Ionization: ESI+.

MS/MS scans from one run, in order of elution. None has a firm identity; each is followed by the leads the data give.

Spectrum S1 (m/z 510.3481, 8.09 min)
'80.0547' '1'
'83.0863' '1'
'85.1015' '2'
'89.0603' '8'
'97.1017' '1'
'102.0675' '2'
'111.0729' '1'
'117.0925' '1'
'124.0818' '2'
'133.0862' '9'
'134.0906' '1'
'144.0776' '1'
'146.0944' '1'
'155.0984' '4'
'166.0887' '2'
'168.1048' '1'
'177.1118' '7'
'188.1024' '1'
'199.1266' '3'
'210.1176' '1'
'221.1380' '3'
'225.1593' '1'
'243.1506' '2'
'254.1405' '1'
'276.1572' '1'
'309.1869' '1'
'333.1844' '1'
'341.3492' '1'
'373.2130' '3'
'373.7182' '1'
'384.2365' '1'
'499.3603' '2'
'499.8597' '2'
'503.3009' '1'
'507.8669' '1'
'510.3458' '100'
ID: Tentative composition C25H54NO5P2+. A better scan would help confirm this.

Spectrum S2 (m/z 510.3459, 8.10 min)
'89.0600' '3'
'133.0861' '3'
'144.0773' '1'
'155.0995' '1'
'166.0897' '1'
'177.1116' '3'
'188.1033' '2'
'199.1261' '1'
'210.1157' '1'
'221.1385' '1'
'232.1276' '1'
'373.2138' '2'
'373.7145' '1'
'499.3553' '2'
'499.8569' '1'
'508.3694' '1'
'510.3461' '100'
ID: Tentative composition C25H54NO5P2+. A better scan would help confirm this.

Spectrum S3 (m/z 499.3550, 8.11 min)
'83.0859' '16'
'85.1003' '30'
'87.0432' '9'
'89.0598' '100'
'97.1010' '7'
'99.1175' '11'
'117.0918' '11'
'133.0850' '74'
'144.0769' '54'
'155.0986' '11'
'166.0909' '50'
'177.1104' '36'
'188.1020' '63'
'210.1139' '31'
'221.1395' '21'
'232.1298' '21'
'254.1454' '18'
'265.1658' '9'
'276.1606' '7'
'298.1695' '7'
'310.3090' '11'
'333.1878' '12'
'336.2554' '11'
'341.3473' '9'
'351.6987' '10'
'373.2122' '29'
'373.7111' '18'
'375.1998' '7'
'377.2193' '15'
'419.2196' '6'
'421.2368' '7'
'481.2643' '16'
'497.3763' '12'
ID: By mass alone: 144.0769 C5H10N3O2+, 97.1010 C7H13+, 89.0598 C4H9O2+, 83.0859 C6H11+. Often a marker: 89.0598 (polyethylene glycol unit); isomers are possible. No formula scored well. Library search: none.

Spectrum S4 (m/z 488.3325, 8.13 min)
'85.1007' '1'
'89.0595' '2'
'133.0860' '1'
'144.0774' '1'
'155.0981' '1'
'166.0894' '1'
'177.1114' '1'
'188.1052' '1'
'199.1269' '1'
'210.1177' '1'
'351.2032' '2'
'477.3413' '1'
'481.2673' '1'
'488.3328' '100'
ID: By mass alone: 89.0595 C4H9O2+, 85.1007 C6H13+. Often a marker: 89.0595 (polyethylene glycol unit); isomers are possible. No formula scored well. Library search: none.

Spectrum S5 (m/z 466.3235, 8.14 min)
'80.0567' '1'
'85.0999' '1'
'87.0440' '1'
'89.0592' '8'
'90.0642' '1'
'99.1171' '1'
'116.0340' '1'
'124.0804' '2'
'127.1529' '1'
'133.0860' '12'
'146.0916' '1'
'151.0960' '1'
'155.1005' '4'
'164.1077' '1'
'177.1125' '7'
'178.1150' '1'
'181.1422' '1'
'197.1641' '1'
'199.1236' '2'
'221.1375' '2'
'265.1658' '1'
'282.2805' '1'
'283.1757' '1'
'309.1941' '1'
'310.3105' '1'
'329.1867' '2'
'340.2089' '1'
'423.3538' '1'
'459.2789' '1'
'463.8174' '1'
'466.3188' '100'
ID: By mass alone: 99.1171 C7H15+, 89.0592 C4H9O2+, 87.0440 C4H7O2+. Often a marker: 89.0592 (polyethylene glycol unit); isomers are possible. No formula scored well. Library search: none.

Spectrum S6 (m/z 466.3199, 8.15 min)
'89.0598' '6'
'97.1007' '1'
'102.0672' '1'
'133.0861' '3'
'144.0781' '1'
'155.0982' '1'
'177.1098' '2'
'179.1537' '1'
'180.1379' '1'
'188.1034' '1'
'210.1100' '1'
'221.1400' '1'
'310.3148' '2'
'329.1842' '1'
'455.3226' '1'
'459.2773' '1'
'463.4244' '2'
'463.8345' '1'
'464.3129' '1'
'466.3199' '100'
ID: By mass alone: 97.1007 C7H13+, 89.0598 C4H9O2+. Often a marker: 89.0598 (polyethylene glycol unit); isomers are possible. No formula scored well. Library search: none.

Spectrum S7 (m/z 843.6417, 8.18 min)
'85.1032' '4'
'87.0437' '13' <C4H7O2+>
'89.0596' '48' <C4H9O2+>
'97.0956' '4'
'133.0863' '57'
'141.1628' '7' <C10H21+>
'177.1137' '34'
'184.0686' '5'
'221.1386' '15' <C10H21O5+>
'233.1744' '4' <C12H25O4+>
'259.1730' '4'
'265.1690' '4'
'297.3159' '5' <C20H41O+>
'309.1904' '5' <C14H29O7+>
'310.1915' '4'
'341.3379' '16'
'342.3380' '4'
'347.1806' '4'
'349.1745' '4'
'353.2162' '7' <C16H33O8+>
'385.3668' '11' <C24H49O3+>
'386.3590' '5'
'413.2746' '5' <C19H41O9+>
'429.3951' '5' <C26H53O4+>
'486.2943' '4'
'591.3650' '4'
'592.3588' '7'
'667.5339' '5' <C36H75O10+>
'760.0222' '4'
'799.6301' '5'
'800.6195' '7'
'821.5821' '5'
'839.5690' '16'
'840.5688' '8'
'841.5409' '7'
'843.6392' '100' <precursor>
ID: Likely formula C44H90O14 ([M+H]+, ion C44H91O14+).
Possible structures for C44H90O14 [M+H]+ (probability): CCCCCCCCCCCCCCCCCCOCCOCCOCCOCCOCCOCCOCCOCCOCCOCCOCCOCCOCCO (23%) | not listed (77%)

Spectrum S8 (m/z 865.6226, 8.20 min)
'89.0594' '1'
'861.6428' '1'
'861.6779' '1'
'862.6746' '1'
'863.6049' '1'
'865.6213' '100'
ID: Tentative composition C44H90NaO14+. Another ion of the same compound would help confirm this.

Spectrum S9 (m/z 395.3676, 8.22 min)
'81.0700' '8' <C6H9+>
'83.0870' '2'
'85.1018' '4' <C6H13+>
'91.0552' '2' <C7H7+>
'95.0855' '4' <C7H11+>
'97.1022' '3'
'105.0695' '3' <C8H9+>
'107.0852' '3' <C8H11+>
'109.1021' '2'
'111.1160' '3' <C8H15+>
'117.0697' '2' <C9H9+>
'119.0860' '3' <C9H11+>
'123.1165' '5' <C9H15+>
'131.0849' '5' <C10H11+>
'133.1003' '10'
'135.1159' '2' <C10H15+>
'137.1308' '3'
'145.1002' '19' <C11H13+>
'146.1053' '2'
'147.1164' '8' <C11H15+>
'157.1002' '5' <C12H13+>
'159.1169' '18' <C12H15+>
'161.1348' '3'
'173.1310' '5'
'185.1326' '3' <C14H17+>
'187.1489' '3' <C14H19+>
'199.1476' '3' <C15H19+>
'201.1636' '2' <C15H21+>
'213.1639' '4' <C16H21+>
'221.2263' '2' <C16H29+>
'241.1926' '2'
'247.2412' '2' <C18H31+>
'255.2093' '3'
'275.2714' '2'
'289.2887' '2' <C21H37+>
'395.3671' '100' <precursor>
ID: Tentative composition C29H47+. Likely class: Steroids and steroid derivatives.
Possible structures (probability): Ikshusterol, CCC(CCC(C)C1CCC2C3C(O)C=C4CC(O)CCC4(C)C3CCC12C)C(C)C as [M+H-2H2O]+ (19%) | Stigmast-4-ene-3,6-diol, CCC(CCC(C)C1CCC2C3CC(O)C4=CC(O)CCC4(C)C3CCC12C)C(C)C as [M+H-2H2O]+ (4%) | CCC(CCC(C)C1CCC2C3C=CC4=CC=CCC4(C)C3CCC12C)C(C)C as [M+H]+ (4%) | not listed (73%)

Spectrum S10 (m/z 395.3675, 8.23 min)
'81.0699' '6' <C6H9+>
'83.0850' '1' <C6H11+>
'85.1007' '2' <C6H13+>
'93.0696' '2' <C7H9+>
'95.0864' '2' <C7H11+>
'97.1007' '2' <C7H13+>
'105.0690' '1' <C8H9+>
'107.0849' '2' <C8H11+>
'109.1010' '2' <C8H13+>
'111.1171' '2' <C8H15+>
'119.0852' '1' <C9H11+>
'121.1019' '2' <C9H13+>
'123.1165' '2' <C9H15+>
'125.1320' '2' <C9H17+>
'131.0853' '3' <C10H11+>
'133.1015' '7'
'135.1164' '1' <C10H15+>
'137.1335' '1'
'145.1009' '11' <C11H13+>
'147.1167' '6' <C11H15+>
'149.1322' '1' <C11H17+>
'157.1009' '3' <C12H13+>
'159.1173' '11' <C12H15+>
'161.1329' '3' <C12H17+>
'173.1327' '4' <C13H17+>
'187.1467' '2'
'199.1479' '3' <C15H19+>
'201.1625' '2'
'213.1626' '2'
'215.1796' '1' <C16H23+>
'227.1801' '1' <C17H23+>
'241.1951' '3' <C18H25+>
'255.2110' '3' <C19H27+>
'275.2735' '2' <C20H35+>
'289.2873' '1'
'395.3676' '100' <precursor>
ID: Tentative composition C29H47+. Likely class: Steroids and steroid derivatives.
Possible structures (probability): Ikshusterol, CCC(CCC(C)C1CCC2C3C(O)C=C4CC(O)CCC4(C)C3CCC12C)C(C)C as [M+H-2H2O]+ (19%) | Stigmast-4-ene-3,6-diol, CCC(CCC(C)C1CCC2C3CC(O)C4=CC(O)CCC4(C)C3CCC12C)C(C)C as [M+H-2H2O]+ (4%) | CCC(CCC(C)C1CCC2C3C=CC4=CC=CCC4(C)C3CCC12C)C(C)C as [M+H]+ (4%) | not listed (73%)

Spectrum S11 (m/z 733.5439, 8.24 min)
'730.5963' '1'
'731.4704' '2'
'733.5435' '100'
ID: Tentative composition C38H78NaO11+. Another ion of the same compound would help confirm this.

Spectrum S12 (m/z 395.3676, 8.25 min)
'81.0702' '6' <C6H9+>
'83.0856' '2' <C6H11+>
'85.1012' '2' <C6H13+>
'93.0694' '2' <C7H9+>
'95.0863' '2' <C7H11+>
'97.1010' '2' <C7H13+>
'99.1175' '1' <C7H15+>
'105.0700' '2' <C8H9+>
'107.0847' '3' <C8H11+>
'109.1015' '2' <C8H13+>
'111.1164' '2' <C8H15+>
'119.0851' '2' <C9H11+>
'123.1171' '2' <C9H15+>
'125.1320' '2' <C9H17+>
'131.0845' '4' <C10H11+>
'133.1003' '7'
'137.1320' '1' <C10H17+>
'145.1010' '14' <C11H13+>
'147.1172' '6' <C11H15+>
'157.1011' '2' <C12H13+>
'159.1166' '11' <C12H15+>
'160.1193' '1'
'161.1311' '3'
'173.1325' '5' <C13H17+>
'185.1322' '2' <C14H17+>
'187.1473' '2' <C14H19+>
'199.1499' '2'
'201.1643' '2' <C15H21+>
'213.1639' '2' <C16H21+>
'227.1776' '2'
'241.1941' '3' <C18H25+>
'247.2408' '1'
'255.2106' '3' <C19H27+>
'275.2730' '2' <C20H35+>
'289.2872' '2'
'395.3666' '100' <precursor>
ID: Tentative composition C29H47+.
Possible structures (probability): Ikshusterol, CCC(CCC(C)C1CCC2C3C(O)C=C4CC(O)CCC4(C)C3CCC12C)C(C)C as [M+H-2H2O]+ (19%) | Stigmast-4-ene-3,6-diol, CCC(CCC(C)C1CCC2C3CC(O)C4=CC(O)CCC4(C)C3CCC12C)C(C)C as [M+H-2H2O]+ (4%) | CCC(CCC(C)C1CCC2C3C=CC4=CC=CCC4(C)C3CCC12C)C(C)C as [M+H]+ (4%) | not listed (73%)

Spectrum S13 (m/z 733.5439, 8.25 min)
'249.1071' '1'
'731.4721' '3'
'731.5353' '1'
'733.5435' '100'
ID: Tentative composition C38H78NaO11+. Another ion of the same compound would help confirm this.

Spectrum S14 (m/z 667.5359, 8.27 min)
'85.1012' '4' <C6H13+>
'89.0590' '46'
'99.1187' '6'
'117.0939' '4'
'131.0702' '11' <C6H11O3+>
'133.0855' '50'
'134.0884' '7'
'135.1165' '3' <C10H15+>
'177.1101' '25'
'178.1152' '4'
'183.2085' '5'
'184.0700' '3'
'206.1475' '3'
'213.1741' '3'
'221.1365' '9'
'253.2906' '8'
'265.1649' '7' <C12H25O6+>
'283.2674' '3'
'297.3152' '4' <C20H41O+>
'309.1873' '4'
'309.2797' '5' <C20H37O2+>
'341.3401' '29' <C22H45O2+>
'353.2161' '5' <C16H33O8+>
'385.3652' '13'
'386.3740' '8'
'415.2508' '18'
'416.2511' '6'
'421.3575' '4'
'424.3603' '3'
'623.4928' '4'
'624.5162' '5'
'663.9289' '4'
'664.4411' '17'
'664.9237' '7'
'665.4352' '19'
'667.5364' '100' <precursor>
ID: Likely formula C36H74O10 ([M+H]+, ion C36H75O10+).
Possible structures for C36H74O10 [M+H]+ (probability): CCCCCCCCCCCCCCCCCCOCCOCCOCCOCCOCCOCCOCCOCCOCCO (40%) | not listed (60%)

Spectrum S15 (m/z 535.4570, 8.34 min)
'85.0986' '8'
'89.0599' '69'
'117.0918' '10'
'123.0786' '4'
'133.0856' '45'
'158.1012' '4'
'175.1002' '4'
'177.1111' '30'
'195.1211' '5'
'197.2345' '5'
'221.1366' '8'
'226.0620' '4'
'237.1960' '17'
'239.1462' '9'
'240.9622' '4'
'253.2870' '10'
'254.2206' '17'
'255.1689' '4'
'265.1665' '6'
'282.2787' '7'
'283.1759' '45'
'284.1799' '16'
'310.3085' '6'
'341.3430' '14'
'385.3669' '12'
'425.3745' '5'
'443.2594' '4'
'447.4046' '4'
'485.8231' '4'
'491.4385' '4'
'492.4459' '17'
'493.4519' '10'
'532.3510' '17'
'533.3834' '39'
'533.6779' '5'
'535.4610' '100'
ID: By mass alone: 89.0599 C4H9O2+. Often a marker: 89.0599 (polyethylene glycol unit); isomers are possible. Tentative formulas, best first: C30H63O7+, score 0.15. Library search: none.
